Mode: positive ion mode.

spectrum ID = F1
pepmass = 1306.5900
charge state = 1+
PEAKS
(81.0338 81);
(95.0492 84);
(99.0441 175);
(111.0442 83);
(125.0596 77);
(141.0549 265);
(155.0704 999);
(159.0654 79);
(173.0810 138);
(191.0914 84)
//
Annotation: By mass alone: 173.0810 C8H13O4+, 159.0654 C7H11O4+, 155.0704 C8H11O3+, 141.0549 C7H9O3+, 125.0596 C7H9O2+, 111.0442 C6H7O2+, 99.0441 C5H7O2+, 95.0492 C6H7O+, 81.0338 C5H5O+. Observed at 5.0 min.

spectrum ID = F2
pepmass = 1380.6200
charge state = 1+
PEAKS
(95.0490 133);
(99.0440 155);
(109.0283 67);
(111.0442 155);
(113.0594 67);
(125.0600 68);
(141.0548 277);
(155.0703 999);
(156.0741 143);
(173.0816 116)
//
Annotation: By mass alone: 155.0703 C8H11O3+, 141.0548 C7H9O3+, 125.0600 C7H9O2+, 111.0442 C6H7O2+, 109.0283 C6H5O2+, 99.0440 C5H7O2+, 95.0490 C6H7O+. Observed at 5.2 min.

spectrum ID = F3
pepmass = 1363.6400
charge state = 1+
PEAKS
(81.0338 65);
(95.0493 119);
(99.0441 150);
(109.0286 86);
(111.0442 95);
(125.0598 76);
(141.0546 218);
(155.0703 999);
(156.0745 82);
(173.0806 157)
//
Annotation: By mass alone: 155.0703 C8H11O3+, 141.0546 C7H9O3+, 125.0598 C7H9O2+, 111.0442 C6H7O2+, 109.0286 C6H5O2+, 99.0441 C5H7O2+, 95.0493 C6H7O+, 81.0338 C5H5O+. Observed at 5.6 min.

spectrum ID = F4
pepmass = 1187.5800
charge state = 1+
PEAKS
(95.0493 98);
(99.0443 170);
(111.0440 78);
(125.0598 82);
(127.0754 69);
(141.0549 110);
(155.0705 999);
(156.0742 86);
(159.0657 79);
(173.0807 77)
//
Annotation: By mass alone: 155.0705 C8H11O3+, 141.0549 C7H9O3+, 127.0754 C7H11O2+, 125.0598 C7H9O2+, 111.0440 C6H7O2+, 99.0443 C5H7O2+, 95.0493 C6H7O+. Observed at 5.9 min.

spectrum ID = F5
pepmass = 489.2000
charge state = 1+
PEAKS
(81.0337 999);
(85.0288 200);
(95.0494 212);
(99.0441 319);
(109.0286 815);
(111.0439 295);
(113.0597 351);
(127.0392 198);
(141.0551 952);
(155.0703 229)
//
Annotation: By mass alone: 155.0703 C8H11O3+, 141.0551 C7H9O3+, 127.0392 C6H7O3+, 113.0597 C6H9O2+, 111.0439 C6H7O2+, 109.0286 C6H5O2+, 99.0441 C5H7O2+, 95.0494 C6H7O+, 85.0288 C4H5O2+, 81.0337 C5H5O+. Tentative formulas, best first: C26H30N2NaO6+ 0.09. Observed at 6.1 min.

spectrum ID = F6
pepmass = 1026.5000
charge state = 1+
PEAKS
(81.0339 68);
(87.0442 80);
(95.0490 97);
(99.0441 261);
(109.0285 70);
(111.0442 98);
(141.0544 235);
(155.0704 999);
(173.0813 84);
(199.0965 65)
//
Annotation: By mass alone: 155.0704 C8H11O3+, 141.0544 C7H9O3+, 111.0442 C6H7O2+, 109.0285 C6H5O2+, 99.0441 C5H7O2+, 95.0490 C6H7O+, 87.0442 C4H7O2+, 81.0339 C5H5O+. Observed at 6.1 min.

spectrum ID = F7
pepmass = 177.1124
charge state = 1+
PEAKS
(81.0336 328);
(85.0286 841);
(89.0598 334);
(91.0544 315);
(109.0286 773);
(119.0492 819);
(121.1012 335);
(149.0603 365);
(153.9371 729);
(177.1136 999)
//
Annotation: Ion formula probably C8H17O4+. May be an in-source fragment. Observed at 6.1 min.

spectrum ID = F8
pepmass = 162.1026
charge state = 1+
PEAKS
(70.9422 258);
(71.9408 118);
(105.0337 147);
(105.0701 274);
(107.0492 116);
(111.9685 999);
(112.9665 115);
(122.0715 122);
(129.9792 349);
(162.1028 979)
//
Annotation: Ion formula probably C9H12N3+. Some main peaks are unassigned, so the spectrum may be mixed. Observed at 6.2 min.

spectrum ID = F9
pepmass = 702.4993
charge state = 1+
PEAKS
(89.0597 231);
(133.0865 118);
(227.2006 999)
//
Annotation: Likely CCCCCCCCCCCC(=O)OCCOCCOCCOCCOCCOCCOCCOCCOCCOCCOCCO or a close isomer (C34H68O13, [M+NH4]+). Likely class: Fatty Acyls. Observed at 6.7 min.
Candidates for C34H68O13 [M+NH4]+, with the chance of each: CCCCCCCCCCCC(=O)OCCOCCOCCOCCOCCOCCOCCOCCOCCOCCOCCO, p=0.74; something else, p=0.26
Fragment ions: m/z 89.0597 C4H9O2+; m/z 133.0865 C6H13O3+; m/z 227.2006 C14H27O2+

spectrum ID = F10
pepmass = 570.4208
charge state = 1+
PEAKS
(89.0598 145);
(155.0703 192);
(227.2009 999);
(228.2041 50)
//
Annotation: Likely CCCCCCCCCCCC(=O)OCCOCCOCCOCCOCCOCCOCCOCCO or a close isomer (C28H56O10, [M+NH4]+). Likely class: Fatty Acyls. Observed at 6.8 min.
Candidates for C28H56O10 [M+NH4]+, with the chance of each: CCCCCCCCCCCC(=O)OCCOCCOCCOCCOCCOCCOCCOCCO, p=0.74; something else, p=0.26
Fragment ions: m/z 89.0598 C4H9O2+; m/z 155.0703 C8H11O3+; m/z 227.2009 C14H27O2+

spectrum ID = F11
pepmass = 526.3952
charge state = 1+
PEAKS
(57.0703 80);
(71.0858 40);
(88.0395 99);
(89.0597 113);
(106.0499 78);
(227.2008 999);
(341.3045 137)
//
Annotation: Likely CCCCCCCCCCCC(=O)OCCOCCOCCOCCOCCOCCOCCO or a close isomer (C26H52O9, [M+NH4]+). Likely class: Fatty Acyls. Observed at 6.8 min.
Candidates for C26H52O9 [M+NH4]+, with the chance of each: CCCCCCCCCCCC(=O)OCCOCCOCCOCCOCCOCCOCCO, p=0.72; something else, p=0.28
Fragment ions: m/z 57.0703 C4H9+; m/z 71.0858 C5H11+; m/z 89.0597 C4H9O2+; m/z 227.2008 C14H27O2+

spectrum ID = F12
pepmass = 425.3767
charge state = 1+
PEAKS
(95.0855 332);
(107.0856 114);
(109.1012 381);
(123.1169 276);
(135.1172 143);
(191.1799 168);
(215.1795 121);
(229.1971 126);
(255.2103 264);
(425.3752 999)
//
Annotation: Tentative formulas, best first: C30H49O+ 0.75. If C30H49O+: fragment formulas: 255.2103 C19H27+, 215.1795 C16H23+, 191.1799 C14H23+, 135.1172 C10H15+, 123.1169 C9H15+, 109.1012 C8H13+, 107.0856 C8H11+, 95.0855 C7H11+. Observed at 8.8 min.

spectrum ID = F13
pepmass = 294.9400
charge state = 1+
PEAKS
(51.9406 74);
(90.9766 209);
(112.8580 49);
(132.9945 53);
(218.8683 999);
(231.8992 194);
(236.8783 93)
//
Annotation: Reads as inorganic or metal-containing ion. Observed at 11.8 min.

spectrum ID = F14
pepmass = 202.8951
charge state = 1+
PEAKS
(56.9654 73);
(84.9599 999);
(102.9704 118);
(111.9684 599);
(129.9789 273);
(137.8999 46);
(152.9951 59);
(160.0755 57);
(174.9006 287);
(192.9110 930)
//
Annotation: Reads as inorganic or metal-containing ion. Observed at 12.0 min.

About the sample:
Organism: Homo sapiens
Instrument: Q Exactive
Time: 10:00 h
Extract: 80% methanol
Material: saliva
Project: SEED - Saliva Dataset
